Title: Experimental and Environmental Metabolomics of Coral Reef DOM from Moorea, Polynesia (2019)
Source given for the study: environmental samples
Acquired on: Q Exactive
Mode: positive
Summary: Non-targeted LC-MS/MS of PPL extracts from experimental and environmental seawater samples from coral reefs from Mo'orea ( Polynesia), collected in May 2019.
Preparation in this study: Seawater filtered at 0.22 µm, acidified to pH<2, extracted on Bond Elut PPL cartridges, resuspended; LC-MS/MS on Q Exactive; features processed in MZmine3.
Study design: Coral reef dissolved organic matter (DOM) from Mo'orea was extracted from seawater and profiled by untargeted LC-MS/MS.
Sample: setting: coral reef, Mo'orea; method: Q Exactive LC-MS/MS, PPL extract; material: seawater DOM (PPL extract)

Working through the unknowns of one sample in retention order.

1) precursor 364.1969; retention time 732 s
strong (>30%): 111.0441 [C6H7O2+] 129.0547 147.0653 [C6H11O4+] 201.1122 [C10H17O4+ loss of C6H13NO4]
medium (5-30%): 83.0491 [C5H7O+] 101.0598 [C5H9O2+] 183.1017 [C10H15O3+ loss of C6H15NO5] 329.1603 [C16H25O7+ loss of H2O + NH3]
weak (<5%): 100.0757 347.1658
-> Tentatively 6-[4-(5-carboxypentanoyloxy)butoxy]-6-oxohexanoic acid, O=C(O)CCCCC(=O)OCCCCOC(=O)CCCCC(=O)O or a related isomer (C16H26O8, [M+NH4]+).
Chance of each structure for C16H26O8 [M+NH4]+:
- 6-[4-(5-carboxypentanoyloxy)butoxy]-6-oxohexanoic acid, O=C(O)CCCCC(=O)OCCCCOC(=O)CCCCC(=O)O, p=0.37
- 6-[3-(5-carboxypentanoyloxy)butoxy]-6-oxohexanoic acid, CC(CCOC(=O)CCCCC(=O)O)OC(=O)CCCCC(=O)O, p=0.15
- none of these, p=0.48

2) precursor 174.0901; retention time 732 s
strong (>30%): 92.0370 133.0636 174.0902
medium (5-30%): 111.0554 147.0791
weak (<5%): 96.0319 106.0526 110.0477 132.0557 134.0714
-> Mass differences fit HCN to 147.0791. Low-mass fragments fit 134.0714 C7H8N3+, 132.0557 C7H6N3+. Formula: undetermined. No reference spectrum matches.

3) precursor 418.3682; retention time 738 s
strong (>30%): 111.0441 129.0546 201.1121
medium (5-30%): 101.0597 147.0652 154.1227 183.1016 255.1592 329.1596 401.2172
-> Ion formula C27H48NO2+; adduct and structure open. A better scan would help confirm this. Some main peaks are unassigned, so the spectrum may be mixed.

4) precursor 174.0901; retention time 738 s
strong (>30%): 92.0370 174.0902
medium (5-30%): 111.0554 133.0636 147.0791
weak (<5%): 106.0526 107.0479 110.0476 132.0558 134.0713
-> Mass differences fit HCN to 147.0791. Low-mass fragments fit 134.0713 C7H8N3+, 132.0558 C7H6N3+. Formula: undetermined. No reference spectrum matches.

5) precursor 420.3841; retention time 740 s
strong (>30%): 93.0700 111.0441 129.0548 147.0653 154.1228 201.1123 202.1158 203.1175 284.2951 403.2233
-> Ion formula C27H50NO2+; adduct and structure open. Some main peaks are unassigned, so the spectrum may be mixed.

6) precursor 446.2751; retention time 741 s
strong (>30%): 93.0700 [C7H9+] 119.0859 [C9H11+] 136.1124 154.1228 [C9H16NO+] 446.2786 [C22H40NO8+ (precursor)]
medium (5-30%): 95.0859 [C7H11+] 109.1014 [C8H13+] 201.1128 [C10H17O4+] 310.3115 401.2165 [C20H33O8+ loss of C2H7N]
-> Best ion formula, uncertain: C22H40NO8+. A better scan would help confirm this.

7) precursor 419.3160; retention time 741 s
strong (>30%): 111.0441 [C6H7O2+] 129.0547 147.0653 [C6H11O4+] 201.1123 [C10H17O4+] 202.1156 402.2209
medium (5-30%): 101.0598 [C5H9O2+] 112.0475 130.0581 183.1018 [C10H15O3+]
-> Ion C26H43O4+, likely [M+H]+ of C26H42O4; structure open. A better scan would help confirm this.
Chance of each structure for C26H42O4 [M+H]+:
- Diisononyl phthalate, CC(C)CCCCCCOC(=O)c1ccccc1C(=O)OCCCCCCC(C)C, p=0.27
- Octyl decyl phthalate, CCCCCCCCCCOC(=O)c1ccccc1C(=O)OCCCCCCCC, p=0.09
- Bis(3,5,5-trimethylhexyl) phthalate, CC(CCOC(=O)c1ccccc1C(=O)OCCC(C)CC(C)(C)C)CC(C)(C)C, p=0.04
- Dinonyl phthalate, CCCCCCCCCOC(=O)c1ccccc1C(=O)OCCCCCCCCC, p=0.03
- none of these, p=0.57

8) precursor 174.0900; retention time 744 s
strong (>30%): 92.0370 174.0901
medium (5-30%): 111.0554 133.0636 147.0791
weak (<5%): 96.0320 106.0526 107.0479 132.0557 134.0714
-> Mass differences fit HCN to 147.0791. Low-mass fragments fit 134.0714 C7H8N3+, 132.0557 C7H6N3+. Formula: undetermined. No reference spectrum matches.
